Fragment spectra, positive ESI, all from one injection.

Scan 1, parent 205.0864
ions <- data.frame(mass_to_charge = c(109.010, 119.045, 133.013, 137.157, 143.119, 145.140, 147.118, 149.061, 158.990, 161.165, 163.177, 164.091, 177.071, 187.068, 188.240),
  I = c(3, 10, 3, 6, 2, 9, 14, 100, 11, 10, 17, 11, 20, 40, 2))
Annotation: Tentative composition C12H13O3+. This scan alone may not settle the call. Much of the strong signal is not assigned to this ion. RT = 9.3 min

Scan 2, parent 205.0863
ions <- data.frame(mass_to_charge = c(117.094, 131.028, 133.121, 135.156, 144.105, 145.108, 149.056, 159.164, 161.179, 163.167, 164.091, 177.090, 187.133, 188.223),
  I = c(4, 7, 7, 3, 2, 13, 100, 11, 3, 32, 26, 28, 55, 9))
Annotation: Tentative composition C12H13O3+. This scan alone may not settle the call. Much of the strong signal is not assigned to this ion. RT = 9.5 min

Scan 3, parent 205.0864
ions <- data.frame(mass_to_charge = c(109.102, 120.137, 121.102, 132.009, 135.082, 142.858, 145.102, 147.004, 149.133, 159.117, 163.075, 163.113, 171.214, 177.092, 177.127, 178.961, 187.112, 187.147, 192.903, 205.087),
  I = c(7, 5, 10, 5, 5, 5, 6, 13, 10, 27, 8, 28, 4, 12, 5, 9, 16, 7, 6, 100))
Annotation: Tentative composition C12H13O3+. This scan alone may not settle the call. RT = 9.6 min

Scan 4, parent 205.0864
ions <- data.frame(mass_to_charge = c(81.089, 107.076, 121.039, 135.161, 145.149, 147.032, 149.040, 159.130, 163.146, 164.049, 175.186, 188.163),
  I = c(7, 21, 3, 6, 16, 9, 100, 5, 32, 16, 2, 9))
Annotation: Tentative composition C12H13O3+. This scan alone may not settle the call. Much of the strong signal is not assigned to this ion. RT = 9.7 min

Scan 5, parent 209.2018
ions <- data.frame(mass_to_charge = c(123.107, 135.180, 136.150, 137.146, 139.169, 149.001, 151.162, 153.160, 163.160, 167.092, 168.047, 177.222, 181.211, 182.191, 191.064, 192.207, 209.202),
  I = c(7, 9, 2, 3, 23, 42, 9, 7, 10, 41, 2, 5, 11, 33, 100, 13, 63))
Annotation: Neutral losses: HCN to 182.191, C2H6O to 163.160. No confident formula. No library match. RT = 9.7 min

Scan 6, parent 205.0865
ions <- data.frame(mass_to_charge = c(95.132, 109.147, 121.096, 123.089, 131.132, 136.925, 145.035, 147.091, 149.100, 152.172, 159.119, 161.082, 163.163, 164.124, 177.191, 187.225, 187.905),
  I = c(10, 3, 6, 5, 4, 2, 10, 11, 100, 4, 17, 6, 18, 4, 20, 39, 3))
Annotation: Tentative composition C12H13O3+. This scan alone may not settle the call. Much of the strong signal is not assigned to this ion. RT = 9.8 min

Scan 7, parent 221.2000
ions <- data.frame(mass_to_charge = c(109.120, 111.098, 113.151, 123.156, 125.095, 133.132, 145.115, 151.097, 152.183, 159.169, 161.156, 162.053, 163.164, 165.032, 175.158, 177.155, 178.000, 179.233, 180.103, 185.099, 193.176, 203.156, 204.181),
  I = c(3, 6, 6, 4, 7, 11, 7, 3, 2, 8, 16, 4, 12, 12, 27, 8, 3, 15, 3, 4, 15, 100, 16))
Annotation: Neutral losses: C2H6O to 175.158. No confident formula. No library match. RT = 9.9 min

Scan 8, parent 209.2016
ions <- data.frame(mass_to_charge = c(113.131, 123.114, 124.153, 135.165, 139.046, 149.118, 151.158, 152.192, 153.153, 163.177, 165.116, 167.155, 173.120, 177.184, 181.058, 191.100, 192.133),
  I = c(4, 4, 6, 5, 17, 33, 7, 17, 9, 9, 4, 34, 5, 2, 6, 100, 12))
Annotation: Neutral losses: C3H6 to 167.155. By mass alone: 167.155 C10H19N2+. No confident formula. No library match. RT = 9.9 min

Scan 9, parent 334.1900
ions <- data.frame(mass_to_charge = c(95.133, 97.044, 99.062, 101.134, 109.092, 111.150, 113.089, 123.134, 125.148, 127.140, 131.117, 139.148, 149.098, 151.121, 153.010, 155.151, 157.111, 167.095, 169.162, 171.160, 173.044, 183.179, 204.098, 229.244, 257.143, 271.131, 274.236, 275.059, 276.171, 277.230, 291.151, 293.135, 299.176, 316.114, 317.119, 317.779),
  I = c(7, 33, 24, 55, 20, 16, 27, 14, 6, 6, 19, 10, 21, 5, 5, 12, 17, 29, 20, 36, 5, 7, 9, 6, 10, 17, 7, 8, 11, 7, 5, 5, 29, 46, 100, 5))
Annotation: By mass alone: 139.148 C10H19+, 101.134 C7H17+. No confident formula. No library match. RT = 10.0 min

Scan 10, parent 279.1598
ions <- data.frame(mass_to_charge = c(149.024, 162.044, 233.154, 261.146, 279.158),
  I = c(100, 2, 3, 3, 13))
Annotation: Ion C16H23O4+, likely [M+H]+ of C16H22O4; structure open. Likely class: Benzene and substituted derivatives. RT = 10.0 min.
Fragment ions: 149.024 C8H5O3+ (loss of C8H18O); 279.158 precursor
Possible structures for C16H22O4 [M+H]+ (probability): Dibutyl phthalate, CCCCOC(=O)c1ccccc1C(=O)OCCCC: 0.30; MEHP, CCCCC(CC)COC(=O)c1ccccc1C(=O)O: 0.17; Diisobutyl phthalate, CC(C)COC(=O)c1ccccc1C(=O)OCC(C)C: 0.13; Octyl hydrogen phthalate, CCCCCCCCOC(=O)c1ccccc1C(=O)O: 0.06; something else: 0.34

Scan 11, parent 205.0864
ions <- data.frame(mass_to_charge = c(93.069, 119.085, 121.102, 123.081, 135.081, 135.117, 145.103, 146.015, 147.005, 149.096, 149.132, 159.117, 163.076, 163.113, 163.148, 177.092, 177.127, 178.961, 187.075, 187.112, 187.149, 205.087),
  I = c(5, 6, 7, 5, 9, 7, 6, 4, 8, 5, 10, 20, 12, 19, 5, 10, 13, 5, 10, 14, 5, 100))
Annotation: Tentative composition C12H13O3+. This scan alone may not settle the call. RT = 10.0 min

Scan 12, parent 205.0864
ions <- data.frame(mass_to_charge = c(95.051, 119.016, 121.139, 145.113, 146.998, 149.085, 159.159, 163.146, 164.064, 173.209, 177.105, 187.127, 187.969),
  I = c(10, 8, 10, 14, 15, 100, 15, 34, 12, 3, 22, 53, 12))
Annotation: Tentative composition C12H13O3+. This scan alone may not settle the call. Much of the strong signal is not assigned to this ion. RT = 10.0 min

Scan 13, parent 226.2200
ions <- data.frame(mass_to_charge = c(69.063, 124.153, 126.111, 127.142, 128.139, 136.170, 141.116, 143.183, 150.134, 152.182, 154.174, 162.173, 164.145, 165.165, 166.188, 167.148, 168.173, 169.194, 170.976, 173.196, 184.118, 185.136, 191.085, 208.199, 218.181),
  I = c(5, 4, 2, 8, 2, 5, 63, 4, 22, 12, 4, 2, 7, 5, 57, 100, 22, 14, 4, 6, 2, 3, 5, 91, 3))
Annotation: Neutral losses: C3H9N to 167.148. By mass alone: 165.165 C12H21+. No confident formula. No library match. RT = 10.2 min

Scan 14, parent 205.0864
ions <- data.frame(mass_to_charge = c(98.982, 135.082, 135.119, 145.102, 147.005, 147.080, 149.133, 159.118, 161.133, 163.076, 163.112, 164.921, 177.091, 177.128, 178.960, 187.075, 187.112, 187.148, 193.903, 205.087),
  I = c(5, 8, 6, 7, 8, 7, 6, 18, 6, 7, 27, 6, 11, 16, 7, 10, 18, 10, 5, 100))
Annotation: Tentative composition C12H13O3+. This scan alone may not settle the call. RT = 10.2 min

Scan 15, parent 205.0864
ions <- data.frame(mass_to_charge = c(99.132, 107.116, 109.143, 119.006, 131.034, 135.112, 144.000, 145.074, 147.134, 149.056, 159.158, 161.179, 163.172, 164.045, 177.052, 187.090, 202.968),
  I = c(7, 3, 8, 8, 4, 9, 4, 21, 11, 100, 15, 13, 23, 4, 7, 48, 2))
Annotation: Tentative composition C12H13O3+. This scan alone may not settle the call. Much of the strong signal is not assigned to this ion. RT = 10.2 min

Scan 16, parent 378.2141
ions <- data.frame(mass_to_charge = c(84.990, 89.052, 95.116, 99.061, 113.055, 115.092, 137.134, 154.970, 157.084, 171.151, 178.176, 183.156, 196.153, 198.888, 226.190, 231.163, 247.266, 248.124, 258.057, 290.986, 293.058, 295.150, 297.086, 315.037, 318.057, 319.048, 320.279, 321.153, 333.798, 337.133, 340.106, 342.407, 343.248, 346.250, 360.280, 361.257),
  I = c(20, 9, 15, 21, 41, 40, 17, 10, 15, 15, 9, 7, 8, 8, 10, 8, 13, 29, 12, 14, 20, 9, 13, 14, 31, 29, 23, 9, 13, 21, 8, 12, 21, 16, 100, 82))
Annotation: By mass alone: 171.151 C9H19N2O+, 137.134 C10H17+. No confident formula. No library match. RT = 10.3 min

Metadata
Acquired on: LTQ Velos ETD
Run details: run type: blank; method: lipidomics LC-MS/MS positive mode
Project: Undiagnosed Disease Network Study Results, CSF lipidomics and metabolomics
